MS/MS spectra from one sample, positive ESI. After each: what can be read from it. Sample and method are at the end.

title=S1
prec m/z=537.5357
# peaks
282.2791 <100>[C18H36NO+] 283.2827 <21> 299.3068 <21>[C18H39N2O+] 281.2961 <14>[C18H37N2+] 300.3093 <5> 310.3085 <3>
537.5391 <3>[precursor] 284.2901 <2> 254.2493 <1> 535.5615 <1> 534.5668 <1>
Annotation: Tentatively N-[2-(hexadecanoylamino)ethyl]hexadecanamide, CCCCCCCCCCCCCCCC(=O)NCCNC(=O)CCCCCCCCCCCCCCC or a related isomer (C34H68N2O2, [M+H]+). Likely class: Fatty Acyls. Confidence 0.68. Eluted at 12.0 min.
Ranked candidates for C34H68N2O2 [M+H]+: N-[2-(hexadecanoylamino)ethyl]hexadecanamide, CCCCCCCCCCCCCCCC(=O)NCCNC(=O)CCCCCCCCCCCCCCC, p=0.68; not listed, p=0.32

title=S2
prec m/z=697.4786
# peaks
148.9977 <100>[C2H7NaO4P+] 697.4784 <73>[precursor] 571.4706 <50>[C35H64NaO4+] 549.4882 <33> 573.4874 <19>[C35H66NaO4+] 550.4919 <18>
572.4724 <17> 575.5051 <15> 167.0075 <11>[C2H9NaO5P+] 597.4872 <9> 441.2374 <9>[C21H39NaO6P+] 574.4883 <8>
695.4611 <6> 239.2367 <5>[C16H31O+] 135.1152 <4> 576.5042 <4> 551.4965 <4> 598.4875 <4>
589.4771 <3> 313.2736 <3> 109.0999 <3> 461.2669 <3> 443.2492 <3> 151.0015 <3>
442.2379 <3> 183.0425 <3> 123.1171 <3> 590.4860 <2> 97.1002 <2> 237.2208 <2>
120.9656 <2> 136.1184 <2> 137.1303 <2> 263.2364 <2> 121.0990 <2> 219.2112 <2>
Annotation: Ion C37H71NaO8P+, likely [M+Na]+ of C37H71O8P; structure open. Likely class: Glycerophospholipids. Confidence 0.76. Eluted at 11.7 min.
Ranked candidates for C37H71O8P [M+Na]+: CCCCCCC=CCCCCCCCC(=O)OC(COC(=O)CCCCCCCCCCCCCCC)COP(=O)(O)OCC, p=0.30; CCCCCCCCC=CCCCCCCCC(=O)OC(COC(=O)CCCCCCCCCCCCC)COP(=O)(O)OCC, p=0.05; CCCCC=CCCCCCCCC(=O)OC(COC(=O)CCCCCCCCCCCCCCCCC)COP(=O)(O)OCC, p=0.03; not listed, p=0.62

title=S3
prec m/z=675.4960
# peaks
549.4891 <100>[C35H65O4+] 550.4896 <48> 313.2709 <11> 551.4936 <11> 237.2218 <8>[C16H29O+] 183.0419 <7>[C5H12O5P+]
239.2363 <6>[C16H31O+] 109.1009 <5>[C8H13+] 311.2571 <4> 219.2074 <3> 97.1041 <3> 148.9961 <3>
421.2689 <3> 549.3949 <3> 85.0997 <2> 575.5101 <2> 123.1184 <2> 111.1190 <2>
137.1308 <2> 673.5578 <2> 546.4532 <2>
Annotation: Tentatively CCCCCCC=CCCCCCCCC(=O)OC(COC(=O)CCCCCCCCCCCCCCC)COP(=O)(O)OCC or a related isomer (C37H71O8P, [M+H]+). Likely class: Glycerophospholipids. Confidence 0.60. Eluted at 11.9 min.
Ranked candidates for C37H71O8P [M+H]+: CCCCCCC=CCCCCCCCC(=O)OC(COC(=O)CCCCCCCCCCCCCCC)COP(=O)(O)OCC, p=0.60; CCCCCCCCCC=CCCCCCCCC(=O)OC(COC(=O)CCCCCCCCCCCC)COP(=O)(O)OCC, p=0.05; not listed, p=0.35

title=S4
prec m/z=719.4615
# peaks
148.9975 <100>[C2H7NaO4P+] 719.4608 <85>[precursor] 575.5034 <52> 597.4856 <45>[C37H66NaO4+] 595.4698 <34>[C37H64NaO4+] 573.4885 <25>
576.5076 <17> 549.4866 <15> 596.4744 <12> 574.4891 <10> 441.2372 <10> 465.2386 <8>
463.2218 <8>[C23H37NaO6P+] 167.0070 <7>[C2H9NaO5P+] 598.4907 <7> 550.4919 <6> 443.2499 <6> 301.2118 <5>[C18H30NaO2+]
467.2504 <4>[C23H41NaO6P+] 299.1960 <4> 183.0399 <4> 135.1163 <3> 170.9778 <3> 95.0857 <3>
237.2247 <3> 239.2354 <3> 615.4955 <3> 442.2429 <3> 577.5152 <3> 121.1006 <3>
717.4501 <3> 109.1007 <2> 601.5177 <2> 466.2388 <2> 595.3859 <2> 469.2687 <2>
Annotation: A weak lead: PA 36:4, C39H69O8P, [M+Na]+. This scan alone may not settle the call. Confidence 0.51. Eluted at 11.9 min.

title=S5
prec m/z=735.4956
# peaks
599.5038 <100> 735.4949 <83>[precursor] 732.4648 <75> 148.9960 <62> 609.4871 <55> 610.4915 <24>
587.5042 <21> 733.4680 <21> 588.5071 <16> 732.5861 <13> 561.4918 <11> 167.0088 <9>[C2H9NaO5P+]
263.2354 <8> 95.0860 <8>[C7H11+] 731.4636 <7> 600.5032 <7> 597.4800 <6> 306.2804 <6>
467.2565 <6>[C25H40O6P+] 589.5212 <6>[C38H69O4+] 733.5849 <5> 562.5132 <5> 109.1013 <5>[C8H13+] 573.4878 <5>
468.2432 <5> 337.2698 <5>[C19H38NaO3+] 627.5008 <4>[C40H67O5+] 120.9657 <4> 123.1219 <4> 150.0042 <4>
170.9845 <4>[C6H4O4P+] 287.1901 <4> 325.2043 <4> 81.0740 <4> 175.1479 <4> 465.2466 <4>
Annotation: Best ion formula, uncertain: C40H73NaO8P+. This scan alone may not settle the call. Confidence 0.56. Eluted at 11.7 min.
Ranked candidates for C40H73O8P [M+Na]+: CCC=CCC=CCC=CCCCCCCCC(=O)OC(COC(=O)CCCCCCCCCCCCCCCC)COP(=O)(O)OCC, p=0.24; not listed, p=0.76

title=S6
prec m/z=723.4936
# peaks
148.9971 <100>[C2H7NaO4P+] 723.4944 <71>[precursor] 597.4860 <51> 575.5046 <27> 598.4881 <20> 721.4770 <14>
576.5065 <12> 595.4709 <10> 167.0080 <9>[C2H9NaO5P+] 720.4645 <8> 467.2534 <7>[C23H41NaO6P+] 599.4926 <5>
573.4883 <5> 577.5118 <4> 596.4744 <4> 443.2534 <4> 549.4916 <3> 239.2344 <3>
95.0855 <3> 615.4957 <3> 150.0008 <3> 441.2382 <3> 465.2363 <2> 550.4916 <2>
461.2656 <2> 574.4943 <2> 109.1014 <2> 123.1176 <2> 263.2365 <2> 468.2559 <2>
442.2412 <1> 135.1164 <1> 685.4375 <1> 469.2725 <1> 81.0705 <1> 121.1017 <1>
Annotation: Tentatively CCCCCC=CCC=CCCCCCCCC(=O)OCC(COP(=O)(O)OCC)OC(=O)CCCCCCCCCCCCCCC or a related isomer (C39H73O8P, [M+Na]+). Likely class: Glycerophospholipids. Confidence 0.53. Eluted at 11.9 min.
Ranked candidates for C39H73O8P [M+Na]+: 1-palmitoyl-2-linoleoyl-glycero-3-phosphoethanol, CCCCCC=CCC=CCCCCCCCC(=O)OC(COC(=O)CCCCCCCCCCCCCCC)COP(=O)(O)OCC, p=0.30; CCCCCC=CCC=CCCCCCCCC(=O)OCC(COP(=O)(O)OCC)OC(=O)CCCCCCCCCCCCCCC, p=0.20; CCCCCC=CCC=CCCCCCCCC(=O)OC(COC(=O)C(C)CCCCCCCCCCCCC)COP(=O)(O)OCC, p=0.04; not listed, p=0.46

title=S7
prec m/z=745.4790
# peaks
745.4761 <100>[precursor] 743.4592 <26> 148.9968 <26>[C2H7NaO4P+] 621.4859 <18>[C39H66NaO4+] 599.5038 <14> 575.5038 <12>
195.0033 <11>[C3H9NaO6P+] 463.2840 <8> 465.2379 <7> 601.5149 <7> 576.5071 <7> 600.5080 <7>
743.5231 <6> 301.2105 <6> 622.4948 <5>[C39H67NaO4+•] 573.4824 <5> 489.2395 <5>[C25H39NaO6P+] 467.2530 <5>
619.4702 <4> 170.9782 <3> 183.0424 <3> 464.2870 <3> 551.5032 <3> 623.4957 <3>
469.2715 <2> 167.0083 <2>[C2H9NaO5P+] 487.2221 <2>[C25H37NaO6P+] 443.2544 <2> 490.2399 <2> 325.2109 <2>
327.2293 <2> 463.2288 <2> 466.2392 <2> 577.5165 <2> 263.2387 <2> 441.2321 <2>
Annotation: Ion C41H71NaO8P+, likely [M+Na]+ of C41H71O8P; structure open. Likely class: Glycerophospholipids. This scan alone may not settle the call. Confidence 0.87. Eluted at 11.9 min.
Ranked candidates for C41H71O8P [M+Na]+: CCC=CCC=CCC=CCCCCCCCC(=O)OC(COC(=O)CCCCCCCC=CCC=CCCCCC)COP(=O)(O)OCC, p=0.30; not listed, p=0.70

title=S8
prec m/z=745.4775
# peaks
745.4762 <100>[precursor] 743.4600 <40> 148.9976 <39>[C2H7NaO4P+] 621.4856 <27>[C39H66NaO4+] 599.5048 <19>[C39H67O4+] 575.5017 <14>
600.5052 <14> 622.4870 <12> 467.2537 <9> 195.0041 <8> 601.5110 <7> 465.2347 <7>[C23H39NaO6P+]
489.2321 <5> 576.5040 <5> 170.9801 <5> 301.2128 <5>[C18H30NaO2+] 469.2727 <5>[C25H42O6P+] 619.4685 <5>
573.4926 <5> 466.2399 <4> 551.4981 <4> 167.0059 <3> 327.2277 <3> 463.2193 <3>[C23H37NaO6P+]
487.2248 <3>[C25H37NaO6P+] 623.4974 <3>[C39H68NaO4+] 491.2473 <3> 443.2547 <3> 313.2704 <3> 620.4711 <3>
463.2920 <3>[C25H45NaO4P+] 441.2432 <2> 263.2373 <2>[C18H31O+] 109.1026 <2> 468.2596 <2> 639.4919 <2>[C39H68NaO5+]
Annotation: Ion C41H71NaO8P+, likely [M+Na]+ of C41H71O8P; structure open. Likely class: Glycerophospholipids. This scan alone may not settle the call. Confidence 0.85. Eluted at 11.9 min.
Ranked candidates for C41H71O8P [M+Na]+: CCC=CCC=CCC=CCCCCCCCC(=O)OC(COC(=O)CCCCCCCC=CCC=CCCCCC)COP(=O)(O)OCC, p=0.30; not listed, p=0.70

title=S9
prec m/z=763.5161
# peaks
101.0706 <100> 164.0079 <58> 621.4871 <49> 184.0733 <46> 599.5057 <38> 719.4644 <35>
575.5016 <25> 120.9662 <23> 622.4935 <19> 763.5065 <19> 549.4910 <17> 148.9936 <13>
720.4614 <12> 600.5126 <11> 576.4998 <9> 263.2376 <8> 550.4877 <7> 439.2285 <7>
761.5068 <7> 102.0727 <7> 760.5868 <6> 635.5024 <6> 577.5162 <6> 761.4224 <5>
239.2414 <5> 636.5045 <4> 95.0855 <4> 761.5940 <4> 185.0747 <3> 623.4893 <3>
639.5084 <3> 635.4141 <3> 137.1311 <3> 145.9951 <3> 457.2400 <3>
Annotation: Losses from the precursor: C2H8NO4P to 622.4935. Fragments with one fitting formula: 101.0706 C4H9N2O+. Eluted at 11.8 min.

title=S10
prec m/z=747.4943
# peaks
148.9963 <100>[C2H7NaO4P+] 747.4941 <68>[precursor] 745.4739 <62> 621.4848 <54> 744.4670 <43> 195.0029 <30>[C3H9NaO6P+]
622.4891 <26> 599.5026 <21> 619.4692 <16> 167.0087 <11>[C2H9NaO5P+] 467.2568 <10>[C25H40O6P+] 600.5107 <9>
465.2350 <8>[C23H39NaO6P+] 573.4862 <8> 551.5026 <7> 620.4713 <7> 623.4886 <6> 466.2425 <6>
577.5193 <5> 743.4591 <5> 597.4888 <5> 601.5171 <5> 639.4982 <4> 170.9786 <4>
561.4863 <4> 469.2685 <4> 301.2122 <3> 121.1007 <3> 574.4910 <3> 598.5007 <3>
575.5046 <3> 487.2211 <3> 265.2570 <3> 444.2535 <3> 239.2374 <3> 441.2346 <3>
Annotation: Ion C41H73NaO8P+, likely [M+Na]+ of C41H73O8P; structure open. Likely class: Glycerophospholipids. Confidence 0.94. Eluted at 11.7 min.
Ranked candidates for C41H73O8P [M+Na]+: CCC=CCC=CCC=CCCCCCCCC(=O)OC(COC(=O)CCCCCCCC=CCCCCCCCC)COP(=O)(O)OCC, p=0.24; CCCC=CCC=CCCCCCCCC(=O)OCC(COP(=O)(O)OCC)OC(=O)CCCCCCCCCC=CCC=CCCCCC, p=0.07; not listed, p=0.69

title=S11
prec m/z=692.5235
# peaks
549.4887 <100>[C35H65O4+] 148.9971 <77> 571.4708 <52> 550.4921 <26> 441.2409 <8> 239.2367 <7>[C16H31O+]
167.0075 <6> 237.2204 <6>[C16H29O+] 575.5055 <4> 589.4847 <4>[C37H65O5+] 443.2528 <4> 109.1016 <4>
183.0429 <4> 311.2569 <4> 135.1169 <3> 461.2697 <3> 597.4807 <3> 219.2108 <3>
313.2758 <3> 551.4877 <3> 137.1313 <3> 95.0843 <3> 97.1014 <3> 83.0852 <3>
598.4883 <2> 123.1167 <2> 149.1333 <2> 572.4731 <2> 221.2303 <2> 81.0689 <2>
415.2223 <2> 121.1006 <2> 111.1156 <1> 573.4839 <1> 120.9646 <1> 595.4664 <1>
Annotation: Best ion formula, uncertain: C37H75NO8P+. Confidence 0.77. Eluted at 11.9 min.

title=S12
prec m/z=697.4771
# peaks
148.9971 <100>[C2H7NaO4P+] 697.4771 <69>[precursor] 571.4719 <62>[C35H64NaO4+] 573.4860 <50>[C35H66NaO4+] 549.4879 <39> 572.4716 <25>
550.4922 <22> 575.5031 <22>[C35H68NaO4+] 597.4847 <19> 574.4953 <14> 441.2391 <12>[C21H39NaO6P+] 167.0086 <10>[C2H9NaO5P+]
695.4633 <10> 598.4894 <9> 551.4926 <8> 576.5084 <7> 95.0855 <5>[C7H11+] 261.2215 <5>[C18H29O+]
589.4785 <5>[C35H66NaO5+] 239.2344 <5> 313.2706 <5> 183.0411 <4> 443.2509 <4> 137.1341 <4>
81.0677 <4> 601.5247 <3> 442.2335 <3> 97.1002 <3> 120.9654 <3> 135.1176 <3>
121.0979 <3> 109.0991 <3> 577.5175 <3> 596.4664 <3> 549.4152 <3> 439.2225 <3>
Annotation: Ion C37H71NaO8P+, likely [M+Na]+ of C37H71O8P; structure open. Likely class: Glycerophospholipids. Confidence 0.77. Eluted at 11.7 min.
Ranked candidates for C37H71O8P [M+Na]+: CCCCCCC=CCCCCCCCC(=O)OC(COC(=O)CCCCCCCCCCCCCCC)COP(=O)(O)OCC, p=0.30; CCCCCCCCC=CCCCCCCCC(=O)OC(COC(=O)CCCCCCCCCCCCC)COP(=O)(O)OCC, p=0.05; CCCCC=CCCCCCCCC(=O)OC(COC(=O)CCCCCCCCCCCCCCCCC)COP(=O)(O)OCC, p=0.03; not listed, p=0.62

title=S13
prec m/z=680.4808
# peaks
607.3918 <100>[C38H56O4P+ (loss of C4H11N)] 551.3293 <90>[C34H48O4P+] 495.2655 <73>[C30H40O4P+] 663.4528 <65>[C42H64O4P+ (loss of NH3)] 552.3316 <42> 608.3932 <38>
664.4575 <34>[C42H65O4P+•] 496.2700 <26> 439.2033 <17>[C26H32O4P+] 553.3340 <6> 609.4000 <6> 497.2748 <6>
665.4666 <5> 551.4937 <4> 440.2075 <3> 148.9929 <3> 557.4655 <3> 535.4733 <3>
383.1415 <3> 663.3024 <2> 329.2468 <2> 363.1739 <2> 677.4063 <2> 677.4681 <2>
666.4641 <2> 121.0958 <2> 313.2747 <2>
Annotation: Likely Tris(2,4-di-tert-butylphenyl)phosphate, CC(C)(C)c1ccc(OP(=O)(Oc2ccc(C(C)(C)C)cc2C(C)(C)C)Oc2ccc(C(C)(C)C)cc2C(C)(C)C)c(C(C)(C)C)c1 (C42H63O4P, [M+NH4]+). Likely class: Organic phosphoric acids and derivatives. Confidence 0.80. Eluted at 11.8 min.
Ranked candidates for C42H63O4P [M+NH4]+: Tris(2,4-di-tert-butylphenyl)phosphate, CC(C)(C)c1ccc(OP(=O)(Oc2ccc(C(C)(C)C)cc2C(C)(C)C)Oc2ccc(C(C)(C)C)cc2C(C)(C)C)c(C(C)(C)C)c1, p=0.80; not listed, p=0.20

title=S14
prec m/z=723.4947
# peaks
148.9969 <100>[C2H7NaO4P+] 723.4942 <76>[precursor] 597.4861 <56> 575.5046 <32>[C37H67O4+] 598.4901 <27> 576.5068 <13>
721.4779 <11> 467.2540 <9>[C23H41NaO6P+] 167.0075 <9>[C2H9NaO5P+] 595.4711 <7> 599.4944 <5> 443.2542 <5>
720.4625 <4> 577.5132 <4> 615.4980 <3> 596.4744 <3> 573.4885 <3> 239.2373 <3>
461.2661 <3> 549.4891 <2> 468.2563 <2> 263.2347 <2> 95.0849 <2> 441.2394 <2>
109.1011 <2> 465.2367 <2> 149.9993 <2> 123.1173 <2> 574.4901 <2> 550.4909 <1>
137.1331 <1> 616.5015 <1> 135.1163 <1> 444.2603 <1> 121.1015 <1> 81.0701 <1>
Annotation: Tentatively CCCCCC=CCC=CCCCCCCCC(=O)OCC(COP(=O)(O)OCC)OC(=O)CCCCCCCCCCCCCCC or a related isomer (C39H73O8P, [M+Na]+). Likely class: Glycerophospholipids. Confidence 0.53. Eluted at 12.0 min.
Ranked candidates for C39H73O8P [M+Na]+: 1-palmitoyl-2-linoleoyl-glycero-3-phosphoethanol, CCCCCC=CCC=CCCCCCCCC(=O)OC(COC(=O)CCCCCCCCCCCCCCC)COP(=O)(O)OCC, p=0.30; CCCCCC=CCC=CCCCCCCCC(=O)OCC(COP(=O)(O)OCC)OC(=O)CCCCCCCCCCCCCCC, p=0.20; CCCCCC=CCC=CCCCCCCCC(=O)OC(COC(=O)C(C)CCCCCCCCCCCCC)COP(=O)(O)OCC, p=0.04; not listed, p=0.46

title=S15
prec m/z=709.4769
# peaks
148.9971 <100>[C2H7NaO4P+] 709.4789 <86>[precursor] 583.4706 <59> 561.4863 <37> 584.4728 <32> 562.4916 <18>
467.2528 <9>[C23H41NaO6P+] 167.0078 <8>[C2H9NaO5P+] 563.4967 <7> 429.2367 <6>[C20H39NaO6P+] 601.4792 <5> 585.4772 <5>
707.4698 <4> 95.0853 <4>[C7H11+] 468.2478 <4> 573.4832 <4> 225.2161 <4> 150.0008 <3>
706.4406 <2> 447.2524 <2> 151.1451 <2> 581.4537 <2> 109.1015 <2> 161.1319 <2>
602.4909 <2> 663.4570 <2> 597.4855 <2> 706.5692 <2>
Annotation: Likely CCCCCC=CCC=CCCCCCCCC(=O)OC(COC(=O)CCCCCCCCCCCCCC)COP(=O)(O)OCC or a close isomer (C38H71O8P, [M+Na]+). Likely class: Glycerophospholipids. This ion alone may not settle the call. Confidence 0.71. Eluted at 11.4 min.

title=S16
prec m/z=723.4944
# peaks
148.9972 <100>[C2H7NaO4P+] 723.4944 <66>[precursor] 597.4849 <49> 721.4777 <34> 575.5046 <25> 595.4719 <23>
598.4888 <21> 720.4645 <19> 573.4900 <12>[C37H65O4+] 576.5081 <10> 167.0079 <10>[C2H9NaO5P+] 596.4727 <8>
599.4979 <7>[C37H68NaO4+] 549.4897 <6>[C35H65O4+] 441.2382 <6> 685.4409 <5> 465.2367 <5>[C23H39NaO6P+] 574.4924 <4>
443.2517 <4> 467.2542 <4> 577.5071 <3> 615.5013 <3> 550.4919 <3> 469.2699 <3>
95.0861 <3> 149.9998 <2> 686.4365 <2> 239.2372 <2> 461.2662 <2> 442.2454 <2>
135.1166 <2> 265.2561 <2> 121.1023 <2> 237.2175 <2> 109.0996 <2> 149.1315 <2>
Annotation: Tentatively CCCCCC=CCC=CCCCCCCCC(=O)OCC(COP(=O)(O)OCC)OC(=O)CCCCCCCCCCCCCCC or a related isomer (C39H73O8P, [M+Na]+). Likely class: Glycerophospholipids. Confidence 0.52. Eluted at 11.9 min.
Ranked candidates for C39H73O8P [M+Na]+: 1-palmitoyl-2-linoleoyl-glycero-3-phosphoethanol, CCCCCC=CCC=CCCCCCCCC(=O)OC(COC(=O)CCCCCCCCCCCCCCC)COP(=O)(O)OCC, p=0.30; CCCCCC=CCC=CCCCCCCCC(=O)OCC(COP(=O)(O)OCC)OC(=O)CCCCCCCCCCCCCCC, p=0.20; CCCCCC=CCC=CCCCCCCCC(=O)OC(COC(=O)C(C)CCCCCCCCCCCCC)COP(=O)(O)OCC, p=0.04; not listed, p=0.46

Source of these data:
Organism: Grifola frondosa
MS platform: maXis
Study design: A broad survey of food and beverage samples (plant, animal, fungal, complex foods and drinks) profiled by untargeted LC-MS/MS after a standard ethanol extraction. The design is a reference catalogue of many food types rather than a controlled intervention.
Run details: setting: solid material, frozen; method: C18 reverse phase UHPLC, ESI positive, Bruker maXis impact HD; material: Mushrooms_raw; extract: ethanol-water (19:1); food category: food_source_fungi
Dataset: GFOP - Food - Beverage - Data set 1
MassIVE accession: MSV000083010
